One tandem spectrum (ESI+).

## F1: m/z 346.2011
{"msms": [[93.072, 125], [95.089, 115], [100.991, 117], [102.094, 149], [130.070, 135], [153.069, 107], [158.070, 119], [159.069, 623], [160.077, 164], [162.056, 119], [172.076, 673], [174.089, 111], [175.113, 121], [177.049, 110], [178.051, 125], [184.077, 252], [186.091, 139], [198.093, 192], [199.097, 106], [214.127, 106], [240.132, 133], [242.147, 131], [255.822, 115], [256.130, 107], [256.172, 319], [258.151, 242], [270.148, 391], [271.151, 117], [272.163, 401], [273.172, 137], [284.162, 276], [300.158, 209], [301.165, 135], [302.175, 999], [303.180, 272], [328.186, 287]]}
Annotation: Best ion formula, uncertain: C20H28NO4+. (p = 0.72). tR 4.0 min.
Fragment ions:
153.069: C12H9+ (loss of C8H19NO4)
160.077: C10H10NO+ (loss of C10H18O3)
162.056: C9H8NO2+ (loss of C11H20O2)
172.076: C11H10NO+ (loss of C9H18O3)
175.113: C12H15O+ (loss of C8H13NO3)
178.051: C9H8NO3+ (loss of C11H20O)
184.077: C12H10NO+ (loss of C8H18O3)
186.091: C12H12NO+ (loss of C8H16O3)
198.093: C13H12NO+ (loss of C7H16O3)
199.097: C10H15O4+ (loss of C10H13N)
258.151: C16H20NO2+ (loss of C4H8O2)
270.148: C17H20NO2+ (loss of C3H8O2)
272.163: C17H22NO2+ (loss of C3H6O2)
284.162: C18H22NO2+ (loss of C2H6O2)
300.158: C18H22NO3+ (loss of C2H6O)
302.175: C18H24NO3+ (loss of C2H4O)

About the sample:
Study organism: Homo sapiens
MS platform: maXis
Preparation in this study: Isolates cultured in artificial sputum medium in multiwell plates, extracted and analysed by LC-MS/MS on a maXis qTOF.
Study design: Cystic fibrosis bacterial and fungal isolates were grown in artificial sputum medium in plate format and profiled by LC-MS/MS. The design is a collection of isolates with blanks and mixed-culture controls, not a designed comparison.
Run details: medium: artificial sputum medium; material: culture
Data set: CF Strains ASM Media
Repository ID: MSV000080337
